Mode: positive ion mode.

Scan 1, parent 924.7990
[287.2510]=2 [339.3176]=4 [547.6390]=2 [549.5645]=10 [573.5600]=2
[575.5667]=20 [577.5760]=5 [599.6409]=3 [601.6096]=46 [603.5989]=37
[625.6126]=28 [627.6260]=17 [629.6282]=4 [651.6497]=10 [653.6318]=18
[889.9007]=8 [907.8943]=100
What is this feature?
Tentative composition C59H106NO6+. It comes off at 1661 s.

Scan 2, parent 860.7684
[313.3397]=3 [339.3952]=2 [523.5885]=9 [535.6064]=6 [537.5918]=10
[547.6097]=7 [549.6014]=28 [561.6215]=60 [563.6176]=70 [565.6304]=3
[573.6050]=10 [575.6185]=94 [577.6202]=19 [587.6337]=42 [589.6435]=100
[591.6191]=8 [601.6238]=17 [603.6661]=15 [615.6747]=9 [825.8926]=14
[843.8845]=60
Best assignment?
Tentative composition C54H102NO6+. It comes off at 1662 s.

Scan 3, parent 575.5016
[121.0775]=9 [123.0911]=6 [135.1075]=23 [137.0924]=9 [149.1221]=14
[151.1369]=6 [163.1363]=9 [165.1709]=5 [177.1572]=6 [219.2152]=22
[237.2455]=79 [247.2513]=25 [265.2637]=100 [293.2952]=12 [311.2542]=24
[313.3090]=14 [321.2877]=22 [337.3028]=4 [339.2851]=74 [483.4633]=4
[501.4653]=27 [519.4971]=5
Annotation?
Tentative composition C37H67O4+. Some main peaks are unassigned, so the spectrum may be mixed. It comes off at 1662 s.

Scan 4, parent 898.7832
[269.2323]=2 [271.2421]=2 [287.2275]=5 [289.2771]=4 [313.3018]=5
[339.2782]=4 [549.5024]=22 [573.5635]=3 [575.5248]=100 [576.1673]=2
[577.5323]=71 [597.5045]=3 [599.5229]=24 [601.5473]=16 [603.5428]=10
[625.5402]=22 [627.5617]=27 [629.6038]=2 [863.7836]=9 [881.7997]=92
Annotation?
Ion C57H104NO6+, likely [M+NH4]+ of C57H100O6; structure open. Confidence 0.74. It comes off at 1663 s.
Fragment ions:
549.5024: C39H65O+
575.5248: C34H71O6+
577.5323: C41H69O+
599.5229: C36H71O6+
625.5402: C38H73O6+

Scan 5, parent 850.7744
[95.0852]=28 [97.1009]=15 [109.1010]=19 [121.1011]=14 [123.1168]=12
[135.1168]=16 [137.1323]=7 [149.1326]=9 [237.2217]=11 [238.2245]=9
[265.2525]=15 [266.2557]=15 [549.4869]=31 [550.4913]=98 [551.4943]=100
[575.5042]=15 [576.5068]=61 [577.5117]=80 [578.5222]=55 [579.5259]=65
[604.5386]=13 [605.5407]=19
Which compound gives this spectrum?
Ion formula C53H102NO6+; adduct and structure open. What was isolated is the M+2 isotope of that ion. It comes off at 1663 s.

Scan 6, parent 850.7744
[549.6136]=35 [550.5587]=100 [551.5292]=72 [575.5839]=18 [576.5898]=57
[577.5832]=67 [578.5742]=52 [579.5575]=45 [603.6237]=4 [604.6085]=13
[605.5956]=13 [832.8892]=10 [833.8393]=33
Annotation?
Tentative composition C53H102NO6+. What was isolated is the M+2 isotope of that ion. It comes off at 1663 s.

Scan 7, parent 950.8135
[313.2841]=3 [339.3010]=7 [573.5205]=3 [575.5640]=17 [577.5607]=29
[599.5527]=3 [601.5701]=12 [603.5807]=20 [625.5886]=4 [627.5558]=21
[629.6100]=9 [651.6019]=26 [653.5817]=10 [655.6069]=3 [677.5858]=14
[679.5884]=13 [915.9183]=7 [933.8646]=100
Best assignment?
Tentative composition C61H108NO6+. It comes off at 1665 s.

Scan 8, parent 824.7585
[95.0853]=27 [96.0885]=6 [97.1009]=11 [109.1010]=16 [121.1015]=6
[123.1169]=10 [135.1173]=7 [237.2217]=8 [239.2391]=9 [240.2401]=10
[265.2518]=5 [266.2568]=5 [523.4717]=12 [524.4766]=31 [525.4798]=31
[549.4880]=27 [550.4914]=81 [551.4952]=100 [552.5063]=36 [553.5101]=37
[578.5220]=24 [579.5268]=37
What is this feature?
Tentative composition C51H100NO6+. What was isolated is the M+2 isotope of that ion. It comes off at 1666 s.

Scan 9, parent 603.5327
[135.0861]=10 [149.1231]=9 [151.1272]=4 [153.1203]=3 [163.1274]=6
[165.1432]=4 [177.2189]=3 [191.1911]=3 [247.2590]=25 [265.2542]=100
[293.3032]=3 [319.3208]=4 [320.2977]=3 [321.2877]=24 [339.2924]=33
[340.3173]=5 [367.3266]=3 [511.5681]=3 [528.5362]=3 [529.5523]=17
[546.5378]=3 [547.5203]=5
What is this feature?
Tentative composition C39H71O4+. It comes off at 1667 s.

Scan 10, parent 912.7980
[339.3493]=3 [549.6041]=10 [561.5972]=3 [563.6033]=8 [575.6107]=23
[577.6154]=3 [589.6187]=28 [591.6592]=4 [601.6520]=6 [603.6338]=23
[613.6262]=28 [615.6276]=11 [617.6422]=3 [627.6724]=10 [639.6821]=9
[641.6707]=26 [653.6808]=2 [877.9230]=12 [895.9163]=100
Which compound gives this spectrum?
Tentative composition C58H106NO6+. It comes off at 1668 s.

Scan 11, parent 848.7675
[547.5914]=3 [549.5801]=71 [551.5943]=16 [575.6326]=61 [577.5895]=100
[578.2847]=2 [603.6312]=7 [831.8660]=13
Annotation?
Ion formula C53H102NO6+; adduct and structure open. This scan alone may not settle the call. It comes off at 1671 s.

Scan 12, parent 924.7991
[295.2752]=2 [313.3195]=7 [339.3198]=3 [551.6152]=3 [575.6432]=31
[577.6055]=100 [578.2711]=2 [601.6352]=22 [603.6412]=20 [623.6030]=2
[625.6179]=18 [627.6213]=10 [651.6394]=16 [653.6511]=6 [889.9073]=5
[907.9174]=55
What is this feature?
Tentative composition C59H106NO6+. This scan alone may not settle the call. It comes off at 1671 s.

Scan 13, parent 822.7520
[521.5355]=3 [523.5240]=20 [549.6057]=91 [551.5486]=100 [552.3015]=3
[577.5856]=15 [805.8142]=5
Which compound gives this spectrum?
Tentative composition C51H100NO6+. This scan alone may not settle the call. It comes off at 1673 s.

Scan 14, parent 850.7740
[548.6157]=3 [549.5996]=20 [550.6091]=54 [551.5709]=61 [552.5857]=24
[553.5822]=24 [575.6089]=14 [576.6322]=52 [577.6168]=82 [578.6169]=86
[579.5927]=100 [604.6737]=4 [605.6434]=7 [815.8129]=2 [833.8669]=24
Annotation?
Tentative composition C53H102NO6+. What was isolated is the M+2 isotope of that ion. It comes off at 1673 s.

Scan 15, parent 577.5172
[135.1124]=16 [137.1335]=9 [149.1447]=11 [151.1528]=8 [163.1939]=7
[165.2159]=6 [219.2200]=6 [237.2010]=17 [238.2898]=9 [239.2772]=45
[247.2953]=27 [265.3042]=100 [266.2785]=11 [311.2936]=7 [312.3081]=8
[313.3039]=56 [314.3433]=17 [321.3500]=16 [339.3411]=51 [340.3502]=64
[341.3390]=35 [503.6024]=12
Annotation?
Ion formula C37H69O4+; adduct and structure open. This scan alone may not settle the call. Some main peaks are unassigned, so the spectrum may be mixed. It comes off at 1675 s.

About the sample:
Source: Homo sapiens
Instrument: LTQ Orbitrap Velos
Treatment: mock infection (no virus)
Material: hepatocarcinoma cell line cells
Method: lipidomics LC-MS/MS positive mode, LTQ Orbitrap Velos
Time: 48 h
Extract: chloroform/methanol lipid phase (MPLEx)
Study: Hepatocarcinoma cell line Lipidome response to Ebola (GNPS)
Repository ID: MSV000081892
